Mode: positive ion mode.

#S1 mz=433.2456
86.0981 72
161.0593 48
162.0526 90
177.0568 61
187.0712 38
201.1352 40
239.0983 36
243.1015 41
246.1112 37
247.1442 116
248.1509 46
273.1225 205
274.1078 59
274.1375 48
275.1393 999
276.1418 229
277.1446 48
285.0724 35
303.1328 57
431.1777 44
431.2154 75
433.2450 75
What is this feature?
Tentative formulas, best first: C22H33N4O5+ 0.10. RT 291 s.

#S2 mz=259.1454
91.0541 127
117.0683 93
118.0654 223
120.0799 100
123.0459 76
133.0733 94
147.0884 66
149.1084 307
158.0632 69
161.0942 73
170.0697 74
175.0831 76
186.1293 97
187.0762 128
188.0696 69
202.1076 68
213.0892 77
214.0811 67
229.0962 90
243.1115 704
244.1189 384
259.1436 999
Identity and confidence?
By mass alone: 118.0654 C8H8N+, 91.0541 C7H7+. Possible markers: 91.0541 (benzyl or tropylium). RT 292 s.

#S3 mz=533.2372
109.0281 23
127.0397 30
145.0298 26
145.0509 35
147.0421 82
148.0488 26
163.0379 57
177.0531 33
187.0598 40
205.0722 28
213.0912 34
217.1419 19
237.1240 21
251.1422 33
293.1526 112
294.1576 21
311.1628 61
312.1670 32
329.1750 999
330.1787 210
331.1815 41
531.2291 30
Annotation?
Tentative formulas, best first: C22H38N4O9P+ 0.08. RT 294 s.

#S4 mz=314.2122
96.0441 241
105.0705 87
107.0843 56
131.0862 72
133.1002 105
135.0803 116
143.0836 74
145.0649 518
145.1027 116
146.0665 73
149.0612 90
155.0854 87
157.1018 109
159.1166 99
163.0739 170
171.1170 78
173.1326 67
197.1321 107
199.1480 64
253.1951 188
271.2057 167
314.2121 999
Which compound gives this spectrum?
Best ion formula, uncertain: C20H28NO2+. Estimated probability 0.53. RT 296 s.
Peaks: 314.2121 precursor; 271.2057 C19H27O+; 253.1951 C19H25+; 199.1480 C15H19+; 197.1321 C15H17+; 173.1326 C13H17+; 171.1170 C13H15+; 159.1166 C12H15+; 157.1018 C12H13+; 155.0854 C12H11+; 145.0649 C10H9O+; 135.0803 C9H11O+; 133.1002 C10H13+; 131.0862 C10H11+; 105.0705 C8H9+; 96.0441 C5H6NO+

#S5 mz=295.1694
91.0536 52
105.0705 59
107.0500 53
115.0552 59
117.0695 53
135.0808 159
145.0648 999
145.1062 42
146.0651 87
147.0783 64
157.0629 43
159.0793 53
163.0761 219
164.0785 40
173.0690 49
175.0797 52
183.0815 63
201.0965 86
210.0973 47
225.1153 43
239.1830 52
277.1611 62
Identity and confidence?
Ion C20H23O2+, likely [M+H]+ of C20H22O2; structure open. Estimated probability 0.77. RT 299 s.
Possible structures for C20H22O2 [M+H]+ (probability): C#CC1(O)CCC2C3C=Cc4cc(O)ccc4C3CCC21C, p=0.23; C#CC1(O)CCC2C3CCc4cc(O)ccc4C3=CCC21C, p=0.03; none of these, p=0.74
Peaks: 159.0793 C11H11O+; 145.0648 C10H9O+; 135.0808 C9H11O+; 117.0695 C9H9+; 105.0705 C8H9+; 91.0536 C7H7+

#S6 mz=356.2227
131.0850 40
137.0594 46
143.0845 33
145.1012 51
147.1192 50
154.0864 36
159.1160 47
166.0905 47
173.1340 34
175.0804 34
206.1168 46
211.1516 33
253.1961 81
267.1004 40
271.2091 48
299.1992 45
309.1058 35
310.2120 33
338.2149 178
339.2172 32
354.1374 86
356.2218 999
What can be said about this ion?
Best ion formula, uncertain: C22H30NO3+. RT 301 s.

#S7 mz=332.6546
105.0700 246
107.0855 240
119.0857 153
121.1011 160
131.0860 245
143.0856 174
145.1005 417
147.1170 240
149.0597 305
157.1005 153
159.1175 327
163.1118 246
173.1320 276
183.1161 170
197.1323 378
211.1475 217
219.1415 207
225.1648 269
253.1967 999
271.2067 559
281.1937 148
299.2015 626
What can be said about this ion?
By mass alone: 131.0860 C10H11+, 121.1011 C9H13+, 119.0857 C9H11+, 107.0855 C8H11+, 105.0700 C8H9+. RT 302 s.

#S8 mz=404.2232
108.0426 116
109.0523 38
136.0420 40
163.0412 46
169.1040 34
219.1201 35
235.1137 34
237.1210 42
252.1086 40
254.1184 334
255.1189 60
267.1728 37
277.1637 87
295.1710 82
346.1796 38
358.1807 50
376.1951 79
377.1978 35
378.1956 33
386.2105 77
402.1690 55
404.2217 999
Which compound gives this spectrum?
Mass differences fit H2O to 386.2105, C2H6O to 358.1807. RT 320 s.

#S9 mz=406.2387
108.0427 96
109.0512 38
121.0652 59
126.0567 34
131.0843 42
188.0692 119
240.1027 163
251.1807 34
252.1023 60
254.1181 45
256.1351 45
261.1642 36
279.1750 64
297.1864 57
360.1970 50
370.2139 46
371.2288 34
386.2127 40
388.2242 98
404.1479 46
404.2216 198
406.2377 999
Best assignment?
Best ion formula, uncertain: C26H32NO3+. RT 327 s.

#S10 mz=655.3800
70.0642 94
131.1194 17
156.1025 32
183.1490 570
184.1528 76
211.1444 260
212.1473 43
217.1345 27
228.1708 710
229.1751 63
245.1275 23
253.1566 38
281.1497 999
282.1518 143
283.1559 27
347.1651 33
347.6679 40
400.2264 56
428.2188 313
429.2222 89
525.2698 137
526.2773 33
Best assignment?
Ion C34H51N6O7+, likely [M+H]+ of C34H50N6O7; structure open. Estimated probability 0.86. RT 330 s.
Peaks: 525.2698 C28H37N4O6+; 400.2264 C27H30NO2+; 228.1708 C11H22N3O2+; 211.1444 C11H19N2O2+; 183.1490 C10H19N2O+; 70.0642 C4H8N+

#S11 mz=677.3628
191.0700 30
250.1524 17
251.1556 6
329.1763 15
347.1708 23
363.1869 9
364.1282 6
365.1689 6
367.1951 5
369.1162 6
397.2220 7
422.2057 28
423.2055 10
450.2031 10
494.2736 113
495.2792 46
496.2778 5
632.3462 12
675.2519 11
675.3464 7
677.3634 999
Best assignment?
Best ion formula, uncertain: C34H50N6NaO7+. Estimated probability 0.67. RT 330 s.
Peaks: 677.3634 precursor; 364.1282 C20H18N3O4+; 250.1524 C11H21N3NaO2+; 191.0700 C11H11O3+

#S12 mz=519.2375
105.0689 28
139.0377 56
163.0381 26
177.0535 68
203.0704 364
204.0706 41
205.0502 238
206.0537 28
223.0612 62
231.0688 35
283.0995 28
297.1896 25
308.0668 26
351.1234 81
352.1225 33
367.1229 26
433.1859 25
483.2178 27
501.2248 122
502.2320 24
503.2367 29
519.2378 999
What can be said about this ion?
Mass differences fit H2O to 501.2248. By mass alone: 105.0689 C8H9+. RT 344 s.

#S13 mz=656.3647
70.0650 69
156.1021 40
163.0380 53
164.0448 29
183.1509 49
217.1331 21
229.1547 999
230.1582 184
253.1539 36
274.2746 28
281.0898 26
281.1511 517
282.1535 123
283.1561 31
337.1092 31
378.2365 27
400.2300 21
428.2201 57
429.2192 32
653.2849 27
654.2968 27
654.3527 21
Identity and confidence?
Best ion formula, uncertain: C34H50N5O8+. Estimated probability 0.61. RT 345 s.
Peaks: 281.1511 C17H19N3O+•; 229.1547 C11H21N2O3+; 163.0380 C9H7O3+; 70.0650 C4H8N+

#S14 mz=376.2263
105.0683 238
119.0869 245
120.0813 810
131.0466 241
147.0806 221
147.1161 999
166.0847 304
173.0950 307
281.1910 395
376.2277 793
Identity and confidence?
By mass alone: 147.1161 C11H15+, 120.0813 C8H10N+. Possible markers: 120.0813 (phenylalanine immonium). RT 354 s.

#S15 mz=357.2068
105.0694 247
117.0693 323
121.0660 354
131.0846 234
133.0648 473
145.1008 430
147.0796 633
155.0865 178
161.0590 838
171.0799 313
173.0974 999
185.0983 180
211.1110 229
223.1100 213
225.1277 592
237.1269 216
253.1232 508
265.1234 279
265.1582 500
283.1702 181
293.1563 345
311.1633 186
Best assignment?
Ion C22H29O4+, likely [M+H]+ of C22H28O4; structure open. Estimated probability 0.82. RT 354 s.
Possible structures for C22H28O4 [M+H]+ (probability): CCOC(=O)C(C)=CC=CC(C)=CC=CC=C(C)C=CC=C(C)C(=O)O, p=0.06; vamorolone, CC1CC2C3CCC4=CC(=O)C=CC4(C)C3=CCC2(C)C1(O)C(=O)CO, p=0.05; gamma-Crocetin, COC(=O)C(C)=CC=CC(C)=CC=CC=C(C)C=CC=C(C)C(=O)OC, p=0.05; C#CC1(O)CCC2C3CCC45CC6(CCC4(O5)C3=CCC21C)OCCO6, p=0.04; C=C(C)C1CCC2=CC(OC2=O)C(C(=C)C)c2cc(C)c(o2)C1OCC, p=0.04; none of these, p=0.76
Peaks: 311.1633 C20H23O3+; 265.1582 C19H21O+; 237.1269 C17H17O+; 225.1277 C16H17O+; 211.1110 C15H15O+; 171.0799 C12H11O+; 161.0590 C10H9O2+; 147.0796 C10H11O+; 145.1008 C11H13+; 133.0648 C9H9O+; 131.0846 C10H11+; 117.0693 C9H9+; 105.0694 C8H9+

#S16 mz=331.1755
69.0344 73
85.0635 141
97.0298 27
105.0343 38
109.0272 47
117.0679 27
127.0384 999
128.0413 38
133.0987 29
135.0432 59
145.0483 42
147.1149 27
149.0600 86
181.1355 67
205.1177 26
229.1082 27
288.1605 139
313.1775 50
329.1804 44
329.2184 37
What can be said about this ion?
Best ion formula, uncertain: C16H27O7+. Estimated probability 0.83. RT 358 s.
Peaks: 149.0600 C9H9O2+; 145.0483 C6H9O4+; 135.0432 C8H7O2+; 127.0384 C6H7O3+; 109.0272 C6H5O2+

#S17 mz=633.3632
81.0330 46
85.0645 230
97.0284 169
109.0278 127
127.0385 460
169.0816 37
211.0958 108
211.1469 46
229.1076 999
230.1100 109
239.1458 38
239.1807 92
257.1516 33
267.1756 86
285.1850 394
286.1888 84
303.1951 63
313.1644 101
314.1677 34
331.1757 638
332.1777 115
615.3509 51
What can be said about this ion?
Best ion formula, uncertain: C35H53O10+. Estimated probability 0.81. RT 376 s.
Peaks: 615.3509 C35H51O9+; 331.1757 C16H27O7+; 313.1644 C16H25O6+; 303.1951 C19H27O3+; 285.1850 C19H25O2+; 229.1076 C11H17O5+; 211.1469 C16H19+; 211.0958 C11H15O4+; 127.0385 C6H7O3+; 109.0278 C6H5O2+; 97.0284 C5H5O2+; 85.0645 C5H9O+; 81.0330 C5H5O+

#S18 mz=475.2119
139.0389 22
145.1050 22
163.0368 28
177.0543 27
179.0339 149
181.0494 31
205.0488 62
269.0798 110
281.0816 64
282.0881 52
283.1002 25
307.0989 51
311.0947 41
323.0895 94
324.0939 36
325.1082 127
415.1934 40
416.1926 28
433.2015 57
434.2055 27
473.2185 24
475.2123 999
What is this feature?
Mass differences fit C2H2O to 433.2015. By mass alone: 139.0389 C7H7O3+. RT 384 s.

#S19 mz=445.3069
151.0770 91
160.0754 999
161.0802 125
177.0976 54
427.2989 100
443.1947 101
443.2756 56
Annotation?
Ion C26H41N2O4+, likely [M+H]+ of C26H40N2O4; structure open. Estimated probability 0.72. RT 389 s.
Possible structures for C26H40N2O4 [M+H]+ (probability): O=C(O)CCCCCCCCCCCCCCC(=O)NCCc1c[nH]c2ccc(O)cc12 (in silico), p=0.19; none of these, p=0.81
Peaks: 160.0754 C10H10NO+

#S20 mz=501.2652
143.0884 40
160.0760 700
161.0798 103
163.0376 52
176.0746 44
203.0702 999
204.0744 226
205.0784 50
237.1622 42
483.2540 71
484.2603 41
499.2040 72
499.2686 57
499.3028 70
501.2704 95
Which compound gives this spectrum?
No annotation. RT 393 s.

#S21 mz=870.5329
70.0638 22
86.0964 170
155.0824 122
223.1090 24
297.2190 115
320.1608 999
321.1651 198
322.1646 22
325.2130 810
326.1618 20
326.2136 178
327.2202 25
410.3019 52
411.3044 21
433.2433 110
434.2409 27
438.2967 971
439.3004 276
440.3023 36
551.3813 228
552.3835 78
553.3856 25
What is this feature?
Best ion formula, uncertain: C45H72N7O10+. Estimated probability 0.64. RT 406 s.
Peaks: 297.2190 C19H27N3+•; 86.0964 C5H12N+

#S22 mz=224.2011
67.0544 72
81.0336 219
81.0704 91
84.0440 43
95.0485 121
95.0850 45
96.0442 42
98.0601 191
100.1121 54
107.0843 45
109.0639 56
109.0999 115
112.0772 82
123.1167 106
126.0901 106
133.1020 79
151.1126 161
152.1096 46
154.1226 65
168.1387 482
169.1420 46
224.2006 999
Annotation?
Probably FA 10:2 amide of isobutylamine, C14H25NO, as [M+H]+. Estimated probability 0.77. RT 408 s.
Peaks: 224.2006 precursor; 168.1387 C10H18NO+; 154.1226 C9H16NO+; 123.1167 C9H15+; 109.0639 C7H9O+; 100.1121 C6H14N+; 98.0601 C5H8NO+; 96.0442 C5H6NO+; 95.0850 C7H11+; 95.0485 C6H7O+; 84.0440 C4H6NO+; 81.0704 C6H9+; 81.0336 C5H5O+; 67.0544 C5H7+

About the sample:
Source given for the study: food metagenome
Instrument: maXis
Material: Copper Moon Kenyan coffee beans raw
Method: dilution 1x
Extract: ethanol
Study: GFOP - Food - Plate16 fruit/veg
